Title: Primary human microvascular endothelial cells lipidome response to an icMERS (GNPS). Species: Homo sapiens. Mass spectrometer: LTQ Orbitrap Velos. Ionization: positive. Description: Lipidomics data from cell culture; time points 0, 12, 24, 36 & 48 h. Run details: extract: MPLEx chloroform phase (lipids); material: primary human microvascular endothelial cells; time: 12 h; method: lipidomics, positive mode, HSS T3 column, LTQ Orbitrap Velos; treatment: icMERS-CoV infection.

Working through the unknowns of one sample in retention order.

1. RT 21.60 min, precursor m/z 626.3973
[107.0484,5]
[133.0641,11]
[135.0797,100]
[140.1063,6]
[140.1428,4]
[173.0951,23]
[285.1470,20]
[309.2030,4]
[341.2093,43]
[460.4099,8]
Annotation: Fragments with one fitting formula: 140.1063 C8H14NO+. No confident formula. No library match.

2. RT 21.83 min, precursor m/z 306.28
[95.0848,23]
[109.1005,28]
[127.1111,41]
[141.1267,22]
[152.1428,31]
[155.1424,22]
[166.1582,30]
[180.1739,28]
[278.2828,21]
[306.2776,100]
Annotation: Fragments with one fitting formula: 166.1582 C11H20N+, 155.1424 C10H19O+, 152.1428 C10H18N+, 141.1267 C9H17O+, 127.1111 C8H15O+, 109.1005 C8H13+, 95.0848 C7H11+. No confident formula. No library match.

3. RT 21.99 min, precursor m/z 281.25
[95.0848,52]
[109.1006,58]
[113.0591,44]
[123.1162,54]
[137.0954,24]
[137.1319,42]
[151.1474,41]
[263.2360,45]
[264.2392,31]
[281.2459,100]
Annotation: No confident formula. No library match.

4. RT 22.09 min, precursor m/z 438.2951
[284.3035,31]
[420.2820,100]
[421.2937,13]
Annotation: No confident formula. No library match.

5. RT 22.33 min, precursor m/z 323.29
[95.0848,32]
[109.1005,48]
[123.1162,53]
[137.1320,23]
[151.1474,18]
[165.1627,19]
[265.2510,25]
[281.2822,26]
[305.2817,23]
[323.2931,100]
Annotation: Fragments with one fitting formula: 123.1162 C9H15+, 109.1005 C8H13+, 95.0848 C7H11+. No confident formula. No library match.

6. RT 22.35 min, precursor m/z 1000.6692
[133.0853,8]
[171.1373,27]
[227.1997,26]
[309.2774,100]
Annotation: Fragments with one fitting formula: 171.1373 C10H19O2+, 133.0853 C6H13O3+. No confident formula. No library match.

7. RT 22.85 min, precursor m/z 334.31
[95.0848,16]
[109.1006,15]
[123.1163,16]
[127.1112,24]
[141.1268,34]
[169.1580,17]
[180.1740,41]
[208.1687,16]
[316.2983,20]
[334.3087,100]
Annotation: Fragments with one fitting formula: 169.1580 C11H21O+, 141.1268 C9H17O+, 127.1112 C8H15O+, 123.1163 C9H15+, 109.1006 C8H13+, 95.0848 C7H11+. No confident formula. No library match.

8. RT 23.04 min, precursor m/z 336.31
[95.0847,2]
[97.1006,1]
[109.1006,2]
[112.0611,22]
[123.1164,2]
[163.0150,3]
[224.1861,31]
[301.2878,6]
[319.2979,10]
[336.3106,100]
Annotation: Fragments with one fitting formula: 123.1164 C9H15+, 109.1006 C8H13+, 95.0847 C7H11+. No confident formula. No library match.

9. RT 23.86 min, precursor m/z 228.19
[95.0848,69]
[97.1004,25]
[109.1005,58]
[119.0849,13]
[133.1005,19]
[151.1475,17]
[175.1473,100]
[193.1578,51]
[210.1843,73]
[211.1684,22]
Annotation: No confident formula. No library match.

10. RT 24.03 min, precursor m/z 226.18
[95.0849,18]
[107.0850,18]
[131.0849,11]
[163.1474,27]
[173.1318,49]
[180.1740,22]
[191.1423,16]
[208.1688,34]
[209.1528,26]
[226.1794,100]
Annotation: Fragments with one fitting formula: 163.1474 C12H19+, 107.0850 C8H11+, 95.0849 C7H11+. No confident formula. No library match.

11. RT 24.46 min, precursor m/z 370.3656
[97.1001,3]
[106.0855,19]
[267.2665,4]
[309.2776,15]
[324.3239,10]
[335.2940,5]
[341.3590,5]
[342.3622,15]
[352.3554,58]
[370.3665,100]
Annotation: Fragments with one fitting formula: 106.0855 C4H12NO2+, 97.1001 C7H13+. No confident formula. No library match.

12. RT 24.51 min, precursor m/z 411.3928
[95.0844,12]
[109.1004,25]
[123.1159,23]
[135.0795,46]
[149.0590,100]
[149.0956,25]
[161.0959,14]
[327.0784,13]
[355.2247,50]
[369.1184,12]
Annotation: Fragments with one fitting formula: 149.0956 C10H13O+, 123.1159 C9H15+, 109.1004 C8H13+, 95.0844 C7H11+. No confident formula. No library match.

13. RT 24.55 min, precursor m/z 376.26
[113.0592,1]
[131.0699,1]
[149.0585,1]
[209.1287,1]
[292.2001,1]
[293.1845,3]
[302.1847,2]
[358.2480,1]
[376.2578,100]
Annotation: Fragments with one fitting formula: 131.0699 C6H11O3+, 113.0592 C6H9O2+. No confident formula. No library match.

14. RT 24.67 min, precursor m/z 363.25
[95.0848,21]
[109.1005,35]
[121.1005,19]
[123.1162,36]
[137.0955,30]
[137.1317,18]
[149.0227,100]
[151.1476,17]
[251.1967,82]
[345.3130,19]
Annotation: Fragments with one fitting formula: 151.1476 C11H19+, 137.1317 C10H17+, 137.0955 C9H13O+, 123.1162 C9H15+, 121.1005 C9H13+, 109.1005 C8H13+, 95.0848 C7H11+. No confident formula. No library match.

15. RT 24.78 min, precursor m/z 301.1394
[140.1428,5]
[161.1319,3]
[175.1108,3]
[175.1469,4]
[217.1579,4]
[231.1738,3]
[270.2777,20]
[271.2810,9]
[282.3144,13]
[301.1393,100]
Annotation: Fragments with one fitting formula: 161.1319 C12H17+, 140.1428 C9H18N+. No confident formula. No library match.

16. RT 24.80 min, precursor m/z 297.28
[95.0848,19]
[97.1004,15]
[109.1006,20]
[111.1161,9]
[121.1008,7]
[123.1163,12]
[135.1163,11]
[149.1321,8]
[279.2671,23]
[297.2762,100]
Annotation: Fragments with one fitting formula: 123.1163 C9H15+, 111.1161 C8H15+, 109.1006 C8H13+, 97.1004 C7H13+, 95.0848 C7H11+. No confident formula. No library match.

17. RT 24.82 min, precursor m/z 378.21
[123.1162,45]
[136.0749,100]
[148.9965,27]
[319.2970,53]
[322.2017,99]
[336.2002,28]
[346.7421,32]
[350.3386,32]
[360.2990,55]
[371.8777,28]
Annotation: Fragments with one fitting formula: 123.1162 C9H15+. No confident formula. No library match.

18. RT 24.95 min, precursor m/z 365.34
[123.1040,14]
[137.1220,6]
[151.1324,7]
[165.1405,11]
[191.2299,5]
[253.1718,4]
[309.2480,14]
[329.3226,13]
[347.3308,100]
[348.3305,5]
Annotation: No confident formula. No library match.

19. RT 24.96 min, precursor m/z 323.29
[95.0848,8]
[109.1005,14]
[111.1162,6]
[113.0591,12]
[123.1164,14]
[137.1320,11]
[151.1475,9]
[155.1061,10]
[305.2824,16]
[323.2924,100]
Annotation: Fragments with one fitting formula: 123.1164 C9H15+, 113.0591 C6H9O2+, 111.1162 C8H15+, 109.1005 C8H13+, 95.0848 C7H11+. No confident formula. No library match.

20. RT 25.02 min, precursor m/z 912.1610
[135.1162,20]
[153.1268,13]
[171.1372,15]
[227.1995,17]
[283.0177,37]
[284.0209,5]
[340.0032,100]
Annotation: Fragments with one fitting formula: 171.1372 C10H19O2+, 153.1268 C10H17O+, 135.1162 C10H15+. No confident formula. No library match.

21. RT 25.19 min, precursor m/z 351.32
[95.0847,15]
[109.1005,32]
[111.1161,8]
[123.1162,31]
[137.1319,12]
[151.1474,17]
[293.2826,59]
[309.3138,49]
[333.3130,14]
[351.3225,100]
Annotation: Fragments with one fitting formula: 151.1474 C11H19+, 137.1319 C10H17+, 123.1162 C9H15+, 111.1161 C8H15+, 109.1005 C8H13+, 95.0847 C7H11+. No confident formula. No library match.

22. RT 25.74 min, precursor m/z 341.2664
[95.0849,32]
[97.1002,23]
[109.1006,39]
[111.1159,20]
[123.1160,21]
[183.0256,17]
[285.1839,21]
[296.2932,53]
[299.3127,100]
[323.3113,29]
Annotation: Fragments with one fitting formula: 123.1160 C9H15+, 111.1159 C8H15+, 109.1006 C8H13+, 97.1002 C7H13+, 95.0849 C7H11+. No confident formula. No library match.

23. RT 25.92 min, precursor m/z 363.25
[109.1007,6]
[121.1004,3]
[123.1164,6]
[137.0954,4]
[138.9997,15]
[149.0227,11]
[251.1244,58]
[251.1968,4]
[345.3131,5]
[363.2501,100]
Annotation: Fragments with one fitting formula: 137.0954 C9H13O+, 123.1164 C9H15+, 121.1004 C9H13+, 109.1007 C8H13+. No confident formula. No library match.

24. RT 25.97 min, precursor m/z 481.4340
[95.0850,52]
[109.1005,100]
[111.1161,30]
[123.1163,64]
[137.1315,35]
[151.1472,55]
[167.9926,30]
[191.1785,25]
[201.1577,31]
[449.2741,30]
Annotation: Fragments with one fitting formula: 151.1472 C11H19+, 137.1315 C10H17+, 123.1163 C9H15+, 111.1161 C8H15+, 109.1005 C8H13+, 95.0850 C7H11+. No confident formula. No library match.

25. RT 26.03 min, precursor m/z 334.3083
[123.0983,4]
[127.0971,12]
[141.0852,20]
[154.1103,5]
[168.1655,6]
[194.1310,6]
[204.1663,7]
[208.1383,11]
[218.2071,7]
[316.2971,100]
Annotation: Fragments with one fitting formula: 127.0971 C5H11N4+. No confident formula. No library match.

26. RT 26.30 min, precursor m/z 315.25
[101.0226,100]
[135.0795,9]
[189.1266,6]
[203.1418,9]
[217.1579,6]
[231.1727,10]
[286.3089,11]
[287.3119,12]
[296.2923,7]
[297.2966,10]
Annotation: Fragments with one fitting formula: 101.0226 C4H5O3+. No confident formula. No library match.

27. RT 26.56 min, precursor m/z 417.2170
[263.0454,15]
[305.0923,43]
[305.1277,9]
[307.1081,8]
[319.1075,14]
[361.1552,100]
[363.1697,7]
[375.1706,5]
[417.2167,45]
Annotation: No confident formula. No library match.

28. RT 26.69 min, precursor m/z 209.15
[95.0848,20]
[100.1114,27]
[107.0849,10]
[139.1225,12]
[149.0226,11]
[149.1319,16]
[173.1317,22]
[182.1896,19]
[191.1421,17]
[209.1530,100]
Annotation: Fragments with one fitting formula: 139.1225 C8H15N2+, 100.1114 C6H14N+. No confident formula. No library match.

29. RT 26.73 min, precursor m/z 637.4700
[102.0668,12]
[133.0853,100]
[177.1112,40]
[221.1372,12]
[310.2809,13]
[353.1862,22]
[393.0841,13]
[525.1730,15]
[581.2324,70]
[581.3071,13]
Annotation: Fragments with one fitting formula: 133.0853 C6H13O3+. Possible markers: 133.0853 (polyethylene glycol unit). No confident formula. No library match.

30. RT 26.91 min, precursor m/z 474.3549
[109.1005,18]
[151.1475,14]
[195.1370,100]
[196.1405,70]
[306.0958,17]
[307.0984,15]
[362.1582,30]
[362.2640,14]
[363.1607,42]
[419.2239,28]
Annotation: Fragments with one fitting formula: 151.1475 C11H19+, 109.1005 C8H13+. No confident formula. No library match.

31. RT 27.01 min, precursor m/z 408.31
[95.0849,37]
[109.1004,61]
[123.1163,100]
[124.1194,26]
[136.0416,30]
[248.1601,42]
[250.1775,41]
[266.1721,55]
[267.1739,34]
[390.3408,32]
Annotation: Fragments with one fitting formula: 123.1163 C9H15+, 109.1004 C8H13+, 95.0849 C7H11+. No confident formula. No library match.

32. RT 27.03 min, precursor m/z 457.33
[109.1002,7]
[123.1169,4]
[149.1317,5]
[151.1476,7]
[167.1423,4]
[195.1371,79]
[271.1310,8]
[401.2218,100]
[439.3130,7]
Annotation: Fragments with one fitting formula: 151.1476 C11H19+, 149.1317 C11H17+, 109.1002 C8H13+. No confident formula. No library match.

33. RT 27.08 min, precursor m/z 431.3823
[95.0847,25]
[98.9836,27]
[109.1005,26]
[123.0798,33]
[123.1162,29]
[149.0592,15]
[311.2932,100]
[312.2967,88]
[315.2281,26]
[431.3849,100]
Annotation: Fragments with one fitting formula: 123.1162 C9H15+, 123.0798 C8H11O+, 109.1005 C8H13+, 95.0847 C7H11+. No confident formula. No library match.

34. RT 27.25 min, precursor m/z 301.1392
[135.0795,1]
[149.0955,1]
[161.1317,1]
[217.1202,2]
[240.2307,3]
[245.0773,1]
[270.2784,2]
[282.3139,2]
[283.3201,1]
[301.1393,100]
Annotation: Fragments with one fitting formula: 161.1317 C12H17+, 149.0955 C10H13O+. No confident formula. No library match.
